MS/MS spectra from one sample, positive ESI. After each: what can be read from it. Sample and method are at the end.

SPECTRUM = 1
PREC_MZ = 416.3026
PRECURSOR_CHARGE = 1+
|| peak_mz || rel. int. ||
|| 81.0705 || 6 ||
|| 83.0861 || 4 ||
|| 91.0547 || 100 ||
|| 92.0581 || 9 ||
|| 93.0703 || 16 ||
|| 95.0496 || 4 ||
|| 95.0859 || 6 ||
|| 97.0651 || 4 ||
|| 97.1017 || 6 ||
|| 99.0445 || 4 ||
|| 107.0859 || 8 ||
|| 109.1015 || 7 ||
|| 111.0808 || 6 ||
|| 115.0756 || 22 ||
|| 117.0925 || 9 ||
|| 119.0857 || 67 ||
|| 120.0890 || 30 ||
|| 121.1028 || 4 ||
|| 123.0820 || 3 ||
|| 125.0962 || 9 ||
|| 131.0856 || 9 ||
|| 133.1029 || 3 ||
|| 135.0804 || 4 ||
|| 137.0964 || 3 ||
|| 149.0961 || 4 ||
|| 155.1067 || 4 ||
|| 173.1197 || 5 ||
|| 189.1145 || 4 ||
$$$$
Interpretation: Best ion formula, uncertain: C22H42NO6+. Retention time: 4.9 min.
Fragment ions: m/z 81.0705 C6H9+; m/z 83.0861 C6H11+; m/z 91.0547 C7H7+; m/z 93.0703 C7H9+; m/z 95.0496 C6H7O+; m/z 95.0859 C7H11+; m/z 97.0651 C6H9O+; m/z 97.1017 C7H13+; m/z 99.0445 C5H7O2+; m/z 107.0859 C8H11+; m/z 109.1015 C8H13+; m/z 111.0808 C7H11O+; m/z 115.0756 C6H11O2+; m/z 119.0857 C9H11+; m/z 131.0856 C10H11+

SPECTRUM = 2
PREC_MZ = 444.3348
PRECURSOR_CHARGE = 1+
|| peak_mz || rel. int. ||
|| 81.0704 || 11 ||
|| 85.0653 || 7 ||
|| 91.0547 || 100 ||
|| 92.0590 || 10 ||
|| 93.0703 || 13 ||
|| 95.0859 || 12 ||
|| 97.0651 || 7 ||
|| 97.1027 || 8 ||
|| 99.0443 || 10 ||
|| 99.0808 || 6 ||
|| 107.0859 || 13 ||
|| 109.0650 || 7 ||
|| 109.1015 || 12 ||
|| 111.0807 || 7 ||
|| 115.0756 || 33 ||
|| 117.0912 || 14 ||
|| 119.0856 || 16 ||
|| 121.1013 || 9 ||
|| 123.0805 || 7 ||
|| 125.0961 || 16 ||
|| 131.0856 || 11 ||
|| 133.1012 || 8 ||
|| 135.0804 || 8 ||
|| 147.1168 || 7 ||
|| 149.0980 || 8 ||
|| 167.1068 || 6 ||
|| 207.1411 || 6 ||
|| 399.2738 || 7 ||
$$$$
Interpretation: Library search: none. Formula: undetermined. Fragments with one fitting formula: 147.1168 C11H15+, 133.1012 C10H13+, 131.0856 C10H11+, 121.1013 C9H13+, 119.0856 C9H11+, 117.0912 C6H13O2+, 115.0756 C6H11O2+, 111.0807 C7H11O+, 109.1015 C8H13+, 109.0650 C7H9O+, 107.0859 C8H11+, 99.0808 C6H11O+, 99.0443 C5H7O2+, 97.0651 C6H9O+, 95.0859 C7H11+, 93.0703 C7H9+, 91.0547 C7H7+, 85.0653 C5H9O+, 81.0704 C6H9+. Retention time: 4.9 min.

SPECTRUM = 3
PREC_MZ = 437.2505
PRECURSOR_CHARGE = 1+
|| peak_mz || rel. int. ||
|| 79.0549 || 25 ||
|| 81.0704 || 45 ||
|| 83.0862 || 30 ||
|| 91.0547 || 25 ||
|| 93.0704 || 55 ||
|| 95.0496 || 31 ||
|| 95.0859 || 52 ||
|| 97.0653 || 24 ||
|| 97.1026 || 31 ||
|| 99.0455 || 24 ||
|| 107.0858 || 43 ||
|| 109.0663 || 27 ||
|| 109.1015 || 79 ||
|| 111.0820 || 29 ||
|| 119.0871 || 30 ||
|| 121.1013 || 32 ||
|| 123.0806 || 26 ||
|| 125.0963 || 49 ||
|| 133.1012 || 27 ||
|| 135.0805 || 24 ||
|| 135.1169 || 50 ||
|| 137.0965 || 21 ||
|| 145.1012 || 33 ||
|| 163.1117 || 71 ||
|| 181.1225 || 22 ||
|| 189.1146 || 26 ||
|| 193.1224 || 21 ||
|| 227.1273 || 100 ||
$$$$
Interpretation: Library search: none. Formula: undetermined. Fragments with one fitting formula: 163.1117 C11H15O+, 145.1012 C11H13+, 137.0965 C9H13O+, 135.1169 C10H15+, 133.1012 C10H13+, 121.1013 C9H13+, 109.1015 C8H13+, 107.0858 C8H11+, 97.0653 C6H9O+, 95.0859 C7H11+, 95.0496 C6H7O+, 93.0704 C7H9+, 91.0547 C7H7+, 83.0862 C6H11+, 81.0704 C6H9+, 79.0549 C6H7+. Retention time: 4.8 min.

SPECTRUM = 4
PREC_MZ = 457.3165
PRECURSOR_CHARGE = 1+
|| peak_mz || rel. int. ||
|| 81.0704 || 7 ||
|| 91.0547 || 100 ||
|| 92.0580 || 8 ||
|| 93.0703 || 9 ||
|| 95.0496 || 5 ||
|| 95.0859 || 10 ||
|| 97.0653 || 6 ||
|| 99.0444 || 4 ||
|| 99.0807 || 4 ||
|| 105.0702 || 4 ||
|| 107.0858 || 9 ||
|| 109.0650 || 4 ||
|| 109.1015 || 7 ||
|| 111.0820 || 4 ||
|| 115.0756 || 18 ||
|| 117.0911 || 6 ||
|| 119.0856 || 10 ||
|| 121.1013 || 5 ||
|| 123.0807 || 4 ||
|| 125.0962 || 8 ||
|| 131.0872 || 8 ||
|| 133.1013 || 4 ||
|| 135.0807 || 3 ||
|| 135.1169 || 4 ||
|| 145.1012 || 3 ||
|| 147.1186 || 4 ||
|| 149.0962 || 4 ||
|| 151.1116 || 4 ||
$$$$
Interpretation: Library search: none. Ranked ion formulas (unconfirmed): C25H45O7+, score 0.59; C26H41N4O3+, score 0.28. Top candidate: [M+H]+ of C25H44O7. Under C25H45O7+: fragment formulas: 149.0962 C10H13O+, 133.1013 C10H13+, 121.1013 C9H13+, 119.0856 C9H11+, 117.0911 C6H13O2+, 115.0756 C6H11O2+, 109.1015 C8H13+, 107.0858 C8H11+, 99.0444 C5H7O2+, 97.0653 C6H9O+, 95.0859 C7H11+, 95.0496 C6H7O+, 93.0703 C7H9+, 91.0547 C7H7+, 81.0704 C6H9+. Retention time: 5.1 min.

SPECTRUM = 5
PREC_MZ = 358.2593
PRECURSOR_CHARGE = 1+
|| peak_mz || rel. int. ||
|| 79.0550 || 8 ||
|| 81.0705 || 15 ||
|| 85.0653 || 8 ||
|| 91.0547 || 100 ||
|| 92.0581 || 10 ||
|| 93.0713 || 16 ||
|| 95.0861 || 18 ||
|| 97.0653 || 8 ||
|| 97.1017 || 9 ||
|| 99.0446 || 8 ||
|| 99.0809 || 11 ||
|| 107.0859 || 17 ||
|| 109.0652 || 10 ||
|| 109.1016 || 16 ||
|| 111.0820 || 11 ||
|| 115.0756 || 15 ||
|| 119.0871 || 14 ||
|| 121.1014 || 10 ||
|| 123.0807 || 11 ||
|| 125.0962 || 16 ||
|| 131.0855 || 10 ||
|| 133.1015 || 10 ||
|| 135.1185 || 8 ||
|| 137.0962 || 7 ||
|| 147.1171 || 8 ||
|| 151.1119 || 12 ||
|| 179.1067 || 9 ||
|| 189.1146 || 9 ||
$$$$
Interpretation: Best ion formula, uncertain: C19H36NO5+. Retention time: 4.6 min.
Fragment ions: m/z 79.0550 C6H7+; m/z 81.0705 C6H9+; m/z 85.0653 C5H9O+; m/z 91.0547 C7H7+; m/z 95.0861 C7H11+; m/z 97.0653 C6H9O+; m/z 97.1017 C7H13+; m/z 99.0446 C5H7O2+; m/z 99.0809 C6H11O+; m/z 107.0859 C8H11+; m/z 109.0652 C7H9O+; m/z 109.1016 C8H13+; m/z 115.0756 C6H11O2+; m/z 121.1014 C9H13+; m/z 131.0855 C10H11+; m/z 133.1015 C10H13+; m/z 137.0962 C9H13O+; m/z 147.1171 C11H15+; m/z 151.1119 C10H15O+; m/z 179.1067 C11H15O2+

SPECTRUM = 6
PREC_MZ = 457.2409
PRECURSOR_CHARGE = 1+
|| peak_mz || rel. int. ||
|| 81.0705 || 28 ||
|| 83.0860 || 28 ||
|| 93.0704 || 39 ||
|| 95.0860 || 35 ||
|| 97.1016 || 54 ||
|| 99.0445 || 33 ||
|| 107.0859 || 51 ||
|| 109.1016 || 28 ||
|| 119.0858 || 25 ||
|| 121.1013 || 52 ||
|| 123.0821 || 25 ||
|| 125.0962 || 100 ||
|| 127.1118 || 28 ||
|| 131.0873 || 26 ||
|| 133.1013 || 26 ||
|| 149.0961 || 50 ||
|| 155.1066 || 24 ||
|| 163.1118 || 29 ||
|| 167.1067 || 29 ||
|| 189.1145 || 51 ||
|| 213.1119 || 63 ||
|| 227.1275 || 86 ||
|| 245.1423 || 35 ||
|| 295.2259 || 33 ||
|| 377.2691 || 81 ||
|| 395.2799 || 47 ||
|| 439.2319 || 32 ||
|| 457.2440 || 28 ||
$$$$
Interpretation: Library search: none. Ranked ion formulas (unconfirmed): C23H37O9+, score 0.54. Top candidate: [M+H]+ of C23H36O9. Under C23H37O9+: peaks explained: 439.2319 C23H35O8+, 295.2259 C18H31O3+, 227.1275 C12H19O4+, 213.1119 C11H17O4+, 167.1067 C10H15O2+, 163.1118 C11H15O+, 155.1066 C9H15O2+, 149.0961 C10H13O+, 133.1013 C10H13+, 127.1118 C8H15O+, 121.1013 C9H13+, 119.0858 C9H11+, 109.1016 C8H13+, 107.0859 C8H11+, 99.0445 C5H7O2+, 97.1016 C7H13+, 95.0860 C7H11+, 93.0704 C7H9+, 83.0860 C6H11+, 81.0705 C6H9+. Neutral losses: H2O to 439.2319. Retention time: 4.1 min.

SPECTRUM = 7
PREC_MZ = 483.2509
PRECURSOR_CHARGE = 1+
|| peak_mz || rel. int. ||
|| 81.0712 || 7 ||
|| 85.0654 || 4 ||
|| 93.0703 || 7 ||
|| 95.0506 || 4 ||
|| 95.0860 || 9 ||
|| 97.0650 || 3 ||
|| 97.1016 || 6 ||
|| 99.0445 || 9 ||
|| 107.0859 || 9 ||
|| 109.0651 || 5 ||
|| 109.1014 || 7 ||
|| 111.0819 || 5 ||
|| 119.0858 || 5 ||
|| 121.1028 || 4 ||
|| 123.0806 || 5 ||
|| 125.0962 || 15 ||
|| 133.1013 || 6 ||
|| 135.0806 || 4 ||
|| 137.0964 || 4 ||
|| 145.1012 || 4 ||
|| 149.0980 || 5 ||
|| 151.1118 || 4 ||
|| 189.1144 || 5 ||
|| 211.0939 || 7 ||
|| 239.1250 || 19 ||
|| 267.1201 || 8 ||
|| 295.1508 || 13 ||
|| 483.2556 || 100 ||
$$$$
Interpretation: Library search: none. Formula: undetermined. Fragments with one fitting formula: 151.1118 C10H15O+, 145.1012 C11H13+, 137.0964 C9H13O+, 133.1013 C10H13+, 119.0858 C9H11+, 109.1014 C8H13+, 109.0651 C7H9O+, 107.0859 C8H11+, 99.0445 C5H7O2+, 97.1016 C7H13+, 97.0650 C6H9O+, 95.0860 C7H11+, 93.0703 C7H9+, 85.0654 C5H9O+. Retention time: 4.9 min.

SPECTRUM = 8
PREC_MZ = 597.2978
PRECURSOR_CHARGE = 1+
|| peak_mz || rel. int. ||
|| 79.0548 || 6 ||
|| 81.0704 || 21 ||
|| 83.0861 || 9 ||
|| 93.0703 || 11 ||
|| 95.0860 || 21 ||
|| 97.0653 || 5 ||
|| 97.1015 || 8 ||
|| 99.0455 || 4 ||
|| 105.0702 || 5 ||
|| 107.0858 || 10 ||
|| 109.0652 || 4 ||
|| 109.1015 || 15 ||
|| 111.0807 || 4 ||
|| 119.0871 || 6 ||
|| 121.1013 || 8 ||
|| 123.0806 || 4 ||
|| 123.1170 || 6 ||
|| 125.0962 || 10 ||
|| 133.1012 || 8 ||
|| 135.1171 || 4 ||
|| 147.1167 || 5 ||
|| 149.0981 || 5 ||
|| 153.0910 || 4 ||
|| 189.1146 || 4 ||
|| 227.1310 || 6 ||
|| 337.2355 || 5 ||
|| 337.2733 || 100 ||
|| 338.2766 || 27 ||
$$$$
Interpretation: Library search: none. Formula: undetermined. Fragments with one fitting formula: 147.1167 C11H15+, 133.1012 C10H13+, 123.1170 C9H15+, 121.1013 C9H13+, 109.1015 C8H13+, 107.0858 C8H11+, 97.1015 C7H13+, 97.0653 C6H9O+, 95.0860 C7H11+, 93.0703 C7H9+, 83.0861 C6H11+, 81.0704 C6H9+, 79.0548 C6H7+. Retention time: 5.0 min.

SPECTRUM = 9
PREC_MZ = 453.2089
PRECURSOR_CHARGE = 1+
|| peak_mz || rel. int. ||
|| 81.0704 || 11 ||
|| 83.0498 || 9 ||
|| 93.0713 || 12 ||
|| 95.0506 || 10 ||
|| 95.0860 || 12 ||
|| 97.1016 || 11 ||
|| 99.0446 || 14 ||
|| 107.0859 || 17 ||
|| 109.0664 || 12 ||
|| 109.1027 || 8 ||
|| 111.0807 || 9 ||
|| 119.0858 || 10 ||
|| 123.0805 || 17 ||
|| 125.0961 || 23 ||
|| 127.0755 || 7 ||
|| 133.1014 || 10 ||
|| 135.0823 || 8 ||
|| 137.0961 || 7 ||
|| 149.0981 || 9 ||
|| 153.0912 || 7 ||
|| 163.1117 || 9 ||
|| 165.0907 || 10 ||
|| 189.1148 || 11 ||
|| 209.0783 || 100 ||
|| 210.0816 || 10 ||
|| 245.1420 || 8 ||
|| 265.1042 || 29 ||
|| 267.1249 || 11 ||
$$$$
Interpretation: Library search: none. Formula: undetermined. Fragments with one fitting formula: 163.1117 C11H15O+, 137.0961 C9H13O+, 133.1014 C10H13+, 127.0755 C7H11O2+, 119.0858 C9H11+, 111.0807 C7H11O+, 107.0859 C8H11+, 99.0446 C5H7O2+, 97.1016 C7H13+, 95.0860 C7H11+, 83.0498 C5H7O+, 81.0704 C6H9+. Retention time: 3.8 min.

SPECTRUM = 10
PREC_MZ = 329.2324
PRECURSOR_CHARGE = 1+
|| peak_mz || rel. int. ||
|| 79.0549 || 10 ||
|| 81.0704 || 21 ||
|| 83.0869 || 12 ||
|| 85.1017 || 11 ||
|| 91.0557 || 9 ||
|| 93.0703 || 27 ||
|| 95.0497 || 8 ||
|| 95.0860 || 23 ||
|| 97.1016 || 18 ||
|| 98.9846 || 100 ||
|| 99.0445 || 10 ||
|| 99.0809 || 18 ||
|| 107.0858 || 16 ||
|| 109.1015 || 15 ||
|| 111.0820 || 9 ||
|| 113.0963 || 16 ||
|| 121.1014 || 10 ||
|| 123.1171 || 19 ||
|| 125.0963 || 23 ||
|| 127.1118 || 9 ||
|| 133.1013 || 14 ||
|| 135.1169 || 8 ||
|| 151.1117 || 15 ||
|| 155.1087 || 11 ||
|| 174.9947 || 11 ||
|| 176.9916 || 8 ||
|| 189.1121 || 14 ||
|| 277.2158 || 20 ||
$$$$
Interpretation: The ion is C18H33O5+. Another ion of the same compound would help confirm this. Retention time: 4.7 min.
Fragment ions: m/z 79.0549 C6H7+; m/z 81.0704 C6H9+; m/z 85.1017 C6H13+; m/z 93.0703 C7H9+; m/z 95.0497 C6H7O+; m/z 95.0860 C7H11+; m/z 97.1016 C7H13+; m/z 99.0445 C5H7O2+; m/z 99.0809 C6H11O+; m/z 107.0858 C8H11+; m/z 109.1015 C8H13+; m/z 113.0963 C7H13O+; m/z 121.1014 C9H13+; m/z 123.1171 C9H15+; m/z 127.1118 C8H15O+; m/z 133.1013 C10H13+; m/z 135.1169 C10H15+; m/z 151.1117 C10H15O+; m/z 189.1121 C9H17O4+

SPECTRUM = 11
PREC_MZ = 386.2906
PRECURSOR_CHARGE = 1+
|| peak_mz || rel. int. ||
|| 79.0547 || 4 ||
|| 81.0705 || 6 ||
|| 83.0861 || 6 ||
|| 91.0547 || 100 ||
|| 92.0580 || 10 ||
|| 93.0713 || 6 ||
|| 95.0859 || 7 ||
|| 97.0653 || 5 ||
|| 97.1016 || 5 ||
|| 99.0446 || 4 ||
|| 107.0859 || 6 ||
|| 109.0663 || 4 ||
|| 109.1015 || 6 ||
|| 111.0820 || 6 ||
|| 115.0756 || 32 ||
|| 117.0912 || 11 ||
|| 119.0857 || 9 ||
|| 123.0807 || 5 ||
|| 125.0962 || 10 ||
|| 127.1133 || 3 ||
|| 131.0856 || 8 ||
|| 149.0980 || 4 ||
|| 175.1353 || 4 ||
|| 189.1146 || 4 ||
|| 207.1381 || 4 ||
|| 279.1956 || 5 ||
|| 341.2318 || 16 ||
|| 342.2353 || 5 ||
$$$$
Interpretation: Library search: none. Ranked ion formulas (unconfirmed): C21H40NO5+, score 0.60. Under C21H40NO5+: peaks explained: 341.2318 C19H33O5+, 131.0856 C10H11+, 119.0857 C9H11+, 117.0912 C6H13O2+, 115.0756 C6H11O2+, 109.1015 C8H13+, 107.0859 C8H11+, 97.1016 C7H13+, 97.0653 C6H9O+, 95.0859 C7H11+, 91.0547 C7H7+, 83.0861 C6H11+, 81.0705 C6H9+. Retention time: 4.6 min.

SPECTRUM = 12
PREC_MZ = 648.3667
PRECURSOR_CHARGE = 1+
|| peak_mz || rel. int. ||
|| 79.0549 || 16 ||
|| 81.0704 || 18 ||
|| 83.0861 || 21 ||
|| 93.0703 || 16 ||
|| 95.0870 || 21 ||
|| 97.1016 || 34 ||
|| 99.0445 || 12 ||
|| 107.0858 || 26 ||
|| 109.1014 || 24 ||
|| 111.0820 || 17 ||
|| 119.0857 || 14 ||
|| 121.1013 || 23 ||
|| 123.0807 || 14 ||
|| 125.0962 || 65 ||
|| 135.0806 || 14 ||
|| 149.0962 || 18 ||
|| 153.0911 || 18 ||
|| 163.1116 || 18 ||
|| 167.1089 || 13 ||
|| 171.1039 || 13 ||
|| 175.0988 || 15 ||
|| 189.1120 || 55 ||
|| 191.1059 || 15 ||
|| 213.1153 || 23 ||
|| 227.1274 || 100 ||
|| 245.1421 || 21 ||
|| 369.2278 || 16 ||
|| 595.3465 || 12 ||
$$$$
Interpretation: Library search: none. Ranked ion formulas (unconfirmed): C42H50NO5+, score 0.12. Fragments with one fitting formula: 149.0962 C10H13O+, 121.1013 C9H13+, 119.0857 C9H11+, 109.1014 C8H13+, 107.0858 C8H11+, 99.0445 C5H7O2+, 97.1016 C7H13+, 93.0703 C7H9+, 83.0861 C6H11+, 81.0704 C6H9+, 79.0549 C6H7+. Retention time: 4.8 min.

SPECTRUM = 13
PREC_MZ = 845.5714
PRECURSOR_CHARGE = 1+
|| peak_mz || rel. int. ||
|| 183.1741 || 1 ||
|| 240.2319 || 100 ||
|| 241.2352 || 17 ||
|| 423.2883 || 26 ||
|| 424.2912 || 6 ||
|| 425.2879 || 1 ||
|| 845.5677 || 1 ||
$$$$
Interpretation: Best ion formula, uncertain: C40H85N4O10S2+. Retention time: 4.3 min.
Ranked candidates for C20H42N2O5S [2M+H]+: CCCCCCCCCCCC(=O)NCCC[N+](C)(C)CC(O)CS(=O)(=O)[O-], p=30%; something else, p=70%
Fragment ions: m/z 240.2319 C15H30NO+; m/z 845.5677 C40H85N4O10S2+ precursor

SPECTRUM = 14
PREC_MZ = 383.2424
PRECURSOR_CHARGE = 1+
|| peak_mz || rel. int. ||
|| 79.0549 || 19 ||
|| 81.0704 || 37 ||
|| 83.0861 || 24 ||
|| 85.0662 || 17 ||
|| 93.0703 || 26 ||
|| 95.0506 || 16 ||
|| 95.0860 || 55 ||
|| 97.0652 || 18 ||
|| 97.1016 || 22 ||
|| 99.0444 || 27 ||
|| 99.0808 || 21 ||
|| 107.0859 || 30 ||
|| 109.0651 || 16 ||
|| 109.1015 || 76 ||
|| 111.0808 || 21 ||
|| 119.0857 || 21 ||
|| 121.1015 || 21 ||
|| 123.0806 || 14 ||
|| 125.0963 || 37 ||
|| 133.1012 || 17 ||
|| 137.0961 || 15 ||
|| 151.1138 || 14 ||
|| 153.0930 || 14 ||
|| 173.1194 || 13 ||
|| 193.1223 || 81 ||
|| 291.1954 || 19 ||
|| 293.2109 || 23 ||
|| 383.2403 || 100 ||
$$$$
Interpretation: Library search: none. Ranked ion formulas (unconfirmed): C21H35O6+, score 0.84. Under C21H35O6+: peaks explained: 293.2109 C18H29O3+, 291.1954 C18H27O3+, 193.1223 C12H17O2+, 137.0961 C9H13O+, 133.1012 C10H13+, 121.1015 C9H13+, 119.0857 C9H11+, 111.0808 C7H11O+, 109.1015 C8H13+, 109.0651 C7H9O+, 107.0859 C8H11+, 99.0808 C6H11O+, 99.0444 C5H7O2+, 97.1016 C7H13+, 97.0652 C6H9O+, 95.0860 C7H11+, 93.0703 C7H9+, 83.0861 C6H11+, 81.0704 C6H9+, 79.0549 C6H7+. Retention time: 5.0 min.

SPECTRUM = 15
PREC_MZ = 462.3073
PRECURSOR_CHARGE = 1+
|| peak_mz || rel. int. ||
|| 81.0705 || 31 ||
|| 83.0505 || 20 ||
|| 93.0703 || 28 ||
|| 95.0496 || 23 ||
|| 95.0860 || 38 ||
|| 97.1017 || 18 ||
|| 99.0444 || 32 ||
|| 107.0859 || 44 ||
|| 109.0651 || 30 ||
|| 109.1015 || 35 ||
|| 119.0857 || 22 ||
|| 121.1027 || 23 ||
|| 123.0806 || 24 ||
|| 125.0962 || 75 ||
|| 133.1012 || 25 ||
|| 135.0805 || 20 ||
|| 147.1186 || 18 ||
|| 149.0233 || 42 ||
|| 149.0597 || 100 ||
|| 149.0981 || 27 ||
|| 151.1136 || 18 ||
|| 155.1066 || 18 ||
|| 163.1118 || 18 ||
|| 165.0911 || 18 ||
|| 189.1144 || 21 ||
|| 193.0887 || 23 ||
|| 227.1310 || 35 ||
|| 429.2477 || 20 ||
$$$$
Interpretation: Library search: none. Formula: undetermined. Fragments with one fitting formula: 163.1118 C11H15O+, 155.1066 C9H15O2+, 133.1012 C10H13+, 119.0857 C9H11+, 109.1015 C8H13+, 109.0651 C7H9O+, 107.0859 C8H11+, 99.0444 C5H7O2+, 97.1017 C7H13+, 95.0860 C7H11+, 95.0496 C6H7O+, 93.0703 C7H9+, 81.0705 C6H9+. Retention time: 4.3 min.

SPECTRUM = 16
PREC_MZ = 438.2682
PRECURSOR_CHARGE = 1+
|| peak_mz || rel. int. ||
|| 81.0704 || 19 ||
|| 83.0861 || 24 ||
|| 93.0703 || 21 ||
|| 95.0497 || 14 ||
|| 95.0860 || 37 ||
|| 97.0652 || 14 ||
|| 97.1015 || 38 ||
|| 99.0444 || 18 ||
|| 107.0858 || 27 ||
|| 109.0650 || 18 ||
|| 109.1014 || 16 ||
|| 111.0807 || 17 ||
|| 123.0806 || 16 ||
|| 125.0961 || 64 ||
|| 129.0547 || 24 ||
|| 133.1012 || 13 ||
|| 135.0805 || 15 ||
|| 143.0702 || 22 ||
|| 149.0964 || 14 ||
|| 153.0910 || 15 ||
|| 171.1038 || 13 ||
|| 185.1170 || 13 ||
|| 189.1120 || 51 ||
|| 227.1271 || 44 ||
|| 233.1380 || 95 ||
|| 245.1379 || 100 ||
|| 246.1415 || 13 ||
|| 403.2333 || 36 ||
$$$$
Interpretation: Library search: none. Ranked ion formulas (unconfirmed): C20H40NO9+, score 0.36. Fragments with one fitting formula: 149.0964 C10H13O+, 143.0702 C7H11O3+, 133.1012 C10H13+, 129.0547 C6H9O3+, 111.0807 C7H11O+, 109.1014 C8H13+, 109.0650 C7H9O+, 107.0858 C8H11+, 99.0444 C5H7O2+, 97.1015 C7H13+, 97.0652 C6H9O+, 95.0860 C7H11+, 95.0497 C6H7O+, 93.0703 C7H9+, 83.0861 C6H11+, 81.0704 C6H9+. Retention time: 4.1 min.

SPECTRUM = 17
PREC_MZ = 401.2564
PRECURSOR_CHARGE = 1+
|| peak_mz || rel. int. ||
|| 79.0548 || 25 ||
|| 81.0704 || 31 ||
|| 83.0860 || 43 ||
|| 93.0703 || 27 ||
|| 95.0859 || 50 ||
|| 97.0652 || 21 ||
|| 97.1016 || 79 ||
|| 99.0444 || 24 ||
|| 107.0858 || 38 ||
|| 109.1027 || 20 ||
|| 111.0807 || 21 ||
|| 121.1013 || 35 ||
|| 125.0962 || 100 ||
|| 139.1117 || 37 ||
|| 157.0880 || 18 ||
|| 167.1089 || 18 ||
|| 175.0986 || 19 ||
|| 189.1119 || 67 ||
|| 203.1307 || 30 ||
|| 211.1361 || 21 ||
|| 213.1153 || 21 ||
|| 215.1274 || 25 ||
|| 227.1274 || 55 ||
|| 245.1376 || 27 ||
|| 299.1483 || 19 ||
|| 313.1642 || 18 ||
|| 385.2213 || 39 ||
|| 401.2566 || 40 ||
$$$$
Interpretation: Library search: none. Formula: undetermined. Fragments with one fitting formula: 139.1117 C9H15O+, 121.1013 C9H13+, 111.0807 C7H11O+, 107.0858 C8H11+, 99.0444 C5H7O2+, 97.1016 C7H13+, 97.0652 C6H9O+, 95.0859 C7H11+, 93.0703 C7H9+, 83.0860 C6H11+, 81.0704 C6H9+, 79.0548 C6H7+. Retention time: 4.1 min.

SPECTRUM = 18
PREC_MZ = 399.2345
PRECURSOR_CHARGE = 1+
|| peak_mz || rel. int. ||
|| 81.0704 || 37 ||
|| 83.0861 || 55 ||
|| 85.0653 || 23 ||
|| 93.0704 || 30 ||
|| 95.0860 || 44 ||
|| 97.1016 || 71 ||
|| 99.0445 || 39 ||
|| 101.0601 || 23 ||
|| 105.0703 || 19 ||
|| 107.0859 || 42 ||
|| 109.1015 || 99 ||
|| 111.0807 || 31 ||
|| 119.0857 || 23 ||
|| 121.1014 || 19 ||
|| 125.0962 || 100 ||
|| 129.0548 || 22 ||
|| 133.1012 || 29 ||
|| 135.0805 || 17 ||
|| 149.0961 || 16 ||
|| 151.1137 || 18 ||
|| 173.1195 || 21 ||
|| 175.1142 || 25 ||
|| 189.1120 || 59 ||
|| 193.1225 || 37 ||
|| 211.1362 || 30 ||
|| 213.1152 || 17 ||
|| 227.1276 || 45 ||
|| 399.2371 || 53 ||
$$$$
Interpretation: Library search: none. Ranked ion formulas (unconfirmed): C19H36NaO7+, score 0.08. Fragments with one fitting formula: 149.0961 C10H13O+, 133.1012 C10H13+, 129.0548 C6H9O3+, 121.1014 C9H13+, 119.0857 C9H11+, 111.0807 C7H11O+, 109.1015 C8H13+, 107.0859 C8H11+, 105.0703 C8H9+, 101.0601 C5H9O2+, 99.0445 C5H7O2+, 97.1016 C7H13+, 95.0860 C7H11+, 93.0704 C7H9+, 85.0653 C5H9O+, 83.0861 C6H11+, 81.0704 C6H9+. Retention time: 4.7 min.

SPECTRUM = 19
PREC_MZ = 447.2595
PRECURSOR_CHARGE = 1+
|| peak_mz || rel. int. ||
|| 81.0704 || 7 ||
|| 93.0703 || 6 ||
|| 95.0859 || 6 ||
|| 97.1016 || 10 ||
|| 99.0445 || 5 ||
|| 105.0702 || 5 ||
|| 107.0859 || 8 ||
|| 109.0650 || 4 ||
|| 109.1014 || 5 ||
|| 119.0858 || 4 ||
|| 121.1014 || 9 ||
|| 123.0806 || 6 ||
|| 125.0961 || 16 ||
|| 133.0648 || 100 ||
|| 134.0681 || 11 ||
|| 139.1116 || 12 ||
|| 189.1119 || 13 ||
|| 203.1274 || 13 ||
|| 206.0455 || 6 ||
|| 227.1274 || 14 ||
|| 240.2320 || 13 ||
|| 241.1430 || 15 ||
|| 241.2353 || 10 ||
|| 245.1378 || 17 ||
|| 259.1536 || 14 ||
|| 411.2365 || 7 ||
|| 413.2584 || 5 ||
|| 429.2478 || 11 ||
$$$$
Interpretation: Best ion formula, uncertain: C22H39O9+. Retention time: 4.2 min.
Fragment ions: m/z 81.0704 C6H9+; m/z 93.0703 C7H9+; m/z 95.0859 C7H11+; m/z 97.1016 C7H13+; m/z 99.0445 C5H7O2+; m/z 105.0702 C8H9+; m/z 107.0859 C8H11+; m/z 109.0650 C7H9O+; m/z 109.1014 C8H13+; m/z 119.0858 C9H11+; m/z 121.1014 C9H13+; m/z 133.0648 C9H9O+; m/z 139.1116 C9H15O+; m/z 189.1119 C9H17O4+; m/z 203.1274 C10H19O4+; m/z 227.1274 C12H19O4+; m/z 241.1430 C13H21O4+; m/z 245.1378 C12H21O5+; m/z 259.1536 C13H23O5+; m/z 411.2365 C22H35O7+; m/z 429.2478 C22H37O8+

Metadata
Listed for the study as a whole: Homo sapiens, environmental samples
Mass spectrometer: Orbitrap (Q-Exactive)
Preparation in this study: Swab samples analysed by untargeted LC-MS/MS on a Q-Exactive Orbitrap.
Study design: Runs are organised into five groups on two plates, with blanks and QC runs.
Sample: material: swab
MassIVE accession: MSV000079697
